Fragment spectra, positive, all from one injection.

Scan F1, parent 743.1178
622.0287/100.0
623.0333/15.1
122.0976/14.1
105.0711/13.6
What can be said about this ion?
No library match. No confident formula. Low-mass fragments fit 122.0976 C8H12N+, 105.0711 C8H9+. Retention 40 s.

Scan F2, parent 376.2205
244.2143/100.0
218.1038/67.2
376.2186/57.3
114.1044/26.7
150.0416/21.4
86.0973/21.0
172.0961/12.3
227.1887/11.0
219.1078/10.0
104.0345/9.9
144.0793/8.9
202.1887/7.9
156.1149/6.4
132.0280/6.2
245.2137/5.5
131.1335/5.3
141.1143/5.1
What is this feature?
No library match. No confident formula. Low-mass fragments fit 104.0345 C3H6NO3+, 86.0973 C5H12N+. Possible markers: 86.0973 (leucine or isoleucine immonium). Retention 75 s.

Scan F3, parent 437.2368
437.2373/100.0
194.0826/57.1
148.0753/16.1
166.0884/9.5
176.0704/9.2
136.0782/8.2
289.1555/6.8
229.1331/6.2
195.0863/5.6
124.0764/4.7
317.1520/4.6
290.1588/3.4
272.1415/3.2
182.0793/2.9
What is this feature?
Composition C18H38NaO10+; not identified further. This ion alone may not settle the call. Retention 180 s.

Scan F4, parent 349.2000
349.1993/100.0 = C18H30NaO5+ (precursor)
331.1882/12.3 = C18H28NaO4+ (H2O lost)
195.0997/10.3 = C9H16NaO3+ (C9H14O2 lost)
179.0671/4.2
151.1147/3.9 = C10H15O+ (C8H15NaO4 lost)
193.0843/3.9 = C9H14NaO3+ (C9H16O2 lost)
What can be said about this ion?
Ion formula probably C18H30NaO5+. Retention 270 s.
Chance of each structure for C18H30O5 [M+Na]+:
0.11 2,3-Dinor-PGE1, CCCCCC(O)C=CC1C(O)CC(=O)C1CCCCC(=O)O
0.89 none of these

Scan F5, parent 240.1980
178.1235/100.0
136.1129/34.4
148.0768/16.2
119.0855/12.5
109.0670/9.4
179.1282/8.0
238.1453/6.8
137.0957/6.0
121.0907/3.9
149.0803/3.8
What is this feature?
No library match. Ranked ion formulas (unconfirmed): C14H26NO2+ (64% of fragment height). The first would be C14H25NO2 as [M+H]+. If C14H26NO2+: fragments: 178.1235 C11H16NO+, 136.1129 C9H14N+, 119.0855 C9H11+, 109.0670 C7H9O+. Retention 297 s.

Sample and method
Source given for the study: fish gut microbiome
Acquired on: maXis
Study design: Gut microbiome cultures from fish were grown with seaweed and sampled at different times. The design compares early and late time points within experiments E3, E5 and E6, with extraction and resuspension blanks and a standard mix.
Material: gut microbiome culture with seaweed
Method: maXis LC-MS/MS
Title: Seaweed Digestion Cultures
